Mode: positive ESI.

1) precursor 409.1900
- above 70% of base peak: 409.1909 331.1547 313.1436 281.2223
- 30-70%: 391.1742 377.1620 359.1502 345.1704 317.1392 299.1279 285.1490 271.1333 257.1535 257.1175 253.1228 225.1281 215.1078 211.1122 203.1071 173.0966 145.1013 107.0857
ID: Probably not a sample metabolite as such: calcium adduct ion, CaC17H36NO5Cl+. RT = 7.1 min

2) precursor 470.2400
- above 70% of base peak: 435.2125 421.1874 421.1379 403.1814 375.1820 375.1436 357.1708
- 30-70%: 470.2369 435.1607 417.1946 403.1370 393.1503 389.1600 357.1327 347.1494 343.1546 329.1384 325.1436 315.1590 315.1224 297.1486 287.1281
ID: Likely formula C23H32O9 ([M+NH4]+, ion C23H36NO9+). RT = 7.4 min

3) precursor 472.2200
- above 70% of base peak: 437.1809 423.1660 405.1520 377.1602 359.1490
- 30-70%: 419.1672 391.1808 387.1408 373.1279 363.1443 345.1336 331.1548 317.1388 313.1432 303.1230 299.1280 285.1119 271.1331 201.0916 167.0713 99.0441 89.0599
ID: Likely formula C22H30O10 ([M+NH4]+, ion C22H34NO10+). RT = 6.9 min

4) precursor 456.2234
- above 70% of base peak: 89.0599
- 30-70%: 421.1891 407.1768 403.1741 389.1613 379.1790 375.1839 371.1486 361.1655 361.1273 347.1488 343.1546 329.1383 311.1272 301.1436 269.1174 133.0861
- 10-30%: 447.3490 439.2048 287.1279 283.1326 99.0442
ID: Fragment formulas: 361.1655 C20H25O6+, 89.0599 C4H9O2+. Likely formula C22H30O9 ([M+NH4]+, ion C22H34NO9+). RT = 7.1 min

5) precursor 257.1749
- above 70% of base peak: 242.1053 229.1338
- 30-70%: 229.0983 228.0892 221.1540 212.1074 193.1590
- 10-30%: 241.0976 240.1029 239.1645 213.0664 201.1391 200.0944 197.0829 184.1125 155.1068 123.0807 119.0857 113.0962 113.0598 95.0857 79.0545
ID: Mass differences fit H2O to 239.1645, 2 H2O to 221.1540, CH2O2 + H2O to 193.1590. The ion is C14H25O4+. This scan alone may not settle the call. Some main peaks are unassigned, so the spectrum may be mixed. RT = 7.3 min

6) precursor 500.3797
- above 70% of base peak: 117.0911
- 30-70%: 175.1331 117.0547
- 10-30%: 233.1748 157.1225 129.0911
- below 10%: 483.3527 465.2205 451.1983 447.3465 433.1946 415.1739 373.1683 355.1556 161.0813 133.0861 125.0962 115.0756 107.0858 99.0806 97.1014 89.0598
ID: Fragment formulas: 233.1748 C12H25O4+, 175.1331 C9H19O3+, 157.1225 C9H17O2+, 129.0911 C7H13O2+, 117.0911 C6H13O2+, 117.0547 C5H9O3+. [M+NH4]+ of C24H50O9; probably PPG (8), CC(O)COC(C)COC(C)COC(C)COC(C)COC(C)COC(C)COC(C)CO or a near isomer. RT = 7.7 min.
Possible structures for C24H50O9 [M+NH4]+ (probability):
PPG (8), CC(O)COC(C)COC(C)COC(C)COC(C)COC(C)COC(C)COC(C)CO 0.18
none of these 0.82

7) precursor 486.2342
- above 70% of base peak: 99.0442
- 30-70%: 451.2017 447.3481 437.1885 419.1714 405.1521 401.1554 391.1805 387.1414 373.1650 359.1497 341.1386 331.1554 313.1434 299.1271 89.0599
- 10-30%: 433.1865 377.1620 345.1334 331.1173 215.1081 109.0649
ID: Likely formula C23H32O10 ([M+NH4]+, ion C23H36NO10+). RT = 7.3 min

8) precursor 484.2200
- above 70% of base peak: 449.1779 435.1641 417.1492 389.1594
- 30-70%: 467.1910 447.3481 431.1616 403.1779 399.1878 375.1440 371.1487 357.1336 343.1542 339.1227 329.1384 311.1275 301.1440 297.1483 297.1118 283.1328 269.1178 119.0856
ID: Likely formula C23H30O10 ([M+NH4]+, ion C23H34NO10+). RT = 6.9 min

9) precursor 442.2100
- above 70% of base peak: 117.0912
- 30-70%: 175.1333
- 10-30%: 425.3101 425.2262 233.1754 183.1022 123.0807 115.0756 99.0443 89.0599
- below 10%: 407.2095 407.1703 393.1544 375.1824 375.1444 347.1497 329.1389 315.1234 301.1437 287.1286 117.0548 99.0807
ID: Low-mass fragments fit 123.0807 C8H11O+, 117.0912 C6H13O2+, 115.0756 C6H11O2+, 99.0443 C5H7O2+, 89.0599 C4H9O2+. RT = 7.1 min

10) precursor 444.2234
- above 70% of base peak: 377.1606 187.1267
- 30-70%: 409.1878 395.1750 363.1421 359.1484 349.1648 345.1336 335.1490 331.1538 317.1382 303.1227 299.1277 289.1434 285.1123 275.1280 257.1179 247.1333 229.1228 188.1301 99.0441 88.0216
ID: Fragments: 377.1606 C20H25O7+, 349.1648 C19H25O6+, 331.1538 C19H23O5+, 317.1382 C18H21O5+. Likely formula C21H30O9 ([M+NH4]+, ion C21H34NO9+). RT = 7.5 min

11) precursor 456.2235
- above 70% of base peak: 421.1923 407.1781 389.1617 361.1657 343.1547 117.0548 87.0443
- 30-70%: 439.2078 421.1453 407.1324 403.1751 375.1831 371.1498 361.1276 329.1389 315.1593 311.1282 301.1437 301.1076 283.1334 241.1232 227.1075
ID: The ion is C22H34NO9+. RT = 7.0 min

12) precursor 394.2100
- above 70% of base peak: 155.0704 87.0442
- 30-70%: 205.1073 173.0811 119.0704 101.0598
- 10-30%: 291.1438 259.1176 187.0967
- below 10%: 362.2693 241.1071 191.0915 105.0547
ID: Low-mass fragments fit 173.0811 C8H13O4+, 155.0704 C8H11O3+, 119.0704 C5H11O3+, 101.0598 C5H9O2+, 87.0442 C4H7O2+. RT = 7.5 min

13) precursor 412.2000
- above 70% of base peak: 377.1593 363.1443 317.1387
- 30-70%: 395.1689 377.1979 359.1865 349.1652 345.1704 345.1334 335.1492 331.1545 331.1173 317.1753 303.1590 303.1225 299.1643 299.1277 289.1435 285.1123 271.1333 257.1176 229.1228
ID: No confident match or formula. RT = 7.4 min

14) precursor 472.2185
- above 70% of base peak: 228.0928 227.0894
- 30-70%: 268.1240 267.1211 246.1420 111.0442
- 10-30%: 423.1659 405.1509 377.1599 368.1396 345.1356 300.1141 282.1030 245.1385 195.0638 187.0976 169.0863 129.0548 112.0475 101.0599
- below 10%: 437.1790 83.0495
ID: Low-mass fragments fit 169.0863 C9H13O3+, 129.0548 C6H9O3+, 111.0442 C6H7O2+, 101.0599 C5H9O2+, 83.0495 C5H7O+. RT = 7.2 min

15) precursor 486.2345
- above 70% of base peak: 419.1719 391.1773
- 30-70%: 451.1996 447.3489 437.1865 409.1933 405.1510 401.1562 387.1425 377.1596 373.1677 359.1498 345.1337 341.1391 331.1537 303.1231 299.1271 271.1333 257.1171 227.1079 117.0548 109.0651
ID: Peaks explained: 359.1498 C20H23O6+, 341.1391 C20H21O5+, 109.0651 C7H9O+. Likely formula C23H32O10 ([M+NH4]+, ion C23H36NO10+). RT = 7.5 min

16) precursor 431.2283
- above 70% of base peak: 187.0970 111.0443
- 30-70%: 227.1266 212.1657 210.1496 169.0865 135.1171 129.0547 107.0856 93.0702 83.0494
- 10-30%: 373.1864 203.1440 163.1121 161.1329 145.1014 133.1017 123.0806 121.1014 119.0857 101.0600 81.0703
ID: Likely formula C21H34O9 ([M+H]+, ion C21H35O9+). This scan alone may not settle the call. RT = 7.3 min

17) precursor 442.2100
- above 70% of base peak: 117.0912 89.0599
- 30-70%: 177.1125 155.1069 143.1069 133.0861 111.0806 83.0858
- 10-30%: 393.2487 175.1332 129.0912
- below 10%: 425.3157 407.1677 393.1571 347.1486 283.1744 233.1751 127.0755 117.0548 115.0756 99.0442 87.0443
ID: Low-mass fragments fit 155.1069 C9H15O2+, 143.1069 C8H15O2+, 133.0861 C6H13O3+, 117.0912 C6H13O2+, 89.0599 C4H9O2+. Possible markers: 133.0861 (polyethylene glycol unit), 89.0599 (polyethylene glycol unit). RT = 7.0 min

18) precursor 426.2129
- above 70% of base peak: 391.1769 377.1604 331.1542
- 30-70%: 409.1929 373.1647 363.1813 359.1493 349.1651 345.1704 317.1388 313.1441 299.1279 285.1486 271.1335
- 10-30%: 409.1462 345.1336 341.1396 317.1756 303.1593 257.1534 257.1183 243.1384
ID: Mass differences fit H2O + NH3 to 391.1769. Likely formula C21H28O8 ([M+NH4]+, ion C21H32NO8+). RT = 7.0 min

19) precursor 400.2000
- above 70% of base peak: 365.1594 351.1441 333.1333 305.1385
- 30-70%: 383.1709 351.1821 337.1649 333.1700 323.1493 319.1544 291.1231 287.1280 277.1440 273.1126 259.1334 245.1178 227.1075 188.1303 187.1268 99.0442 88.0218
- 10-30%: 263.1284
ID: Low-mass fragments fit 99.0442 C5H7O2+. RT = 7.3 min

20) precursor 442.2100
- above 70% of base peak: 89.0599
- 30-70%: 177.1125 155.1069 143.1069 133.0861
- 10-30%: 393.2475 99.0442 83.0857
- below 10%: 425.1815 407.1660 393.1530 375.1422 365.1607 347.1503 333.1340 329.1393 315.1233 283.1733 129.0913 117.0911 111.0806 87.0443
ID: Low-mass fragments fit 155.1069 C9H15O2+, 143.1069 C8H15O2+, 133.0861 C6H13O3+, 99.0442 C5H7O2+, 89.0599 C4H9O2+. Possible markers: 133.0861 (polyethylene glycol unit), 89.0599 (polyethylene glycol unit). RT = 7.3 min

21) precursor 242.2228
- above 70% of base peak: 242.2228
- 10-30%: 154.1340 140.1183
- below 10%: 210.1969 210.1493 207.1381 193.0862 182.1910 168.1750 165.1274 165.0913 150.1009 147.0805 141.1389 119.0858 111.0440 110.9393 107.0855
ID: Mass differences fit CH4O to 210.1969. Likely formula C13H27N3O ([M+H]+, ion C13H28N3O+). RT = 6.8 min

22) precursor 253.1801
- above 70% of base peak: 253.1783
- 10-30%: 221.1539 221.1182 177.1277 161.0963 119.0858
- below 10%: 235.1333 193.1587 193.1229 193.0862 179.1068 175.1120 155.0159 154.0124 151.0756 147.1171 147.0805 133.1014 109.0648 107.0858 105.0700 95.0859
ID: Mass differences fit CH4O to 221.1539, C2H4O2 to 193.1587. Low-mass fragments fit 151.0756 C9H11O2+, 133.1014 C10H13+, 119.0858 C9H11+, 107.0858 C8H11+, 105.0700 C8H9+. RT = 7.3 min

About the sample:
Source given for the study: environmental samples
Instrument: Q Exactive
Material: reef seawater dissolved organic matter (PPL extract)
Extract: solid-phase extraction (PPL)
Setting: coral reef, Moorea
Title: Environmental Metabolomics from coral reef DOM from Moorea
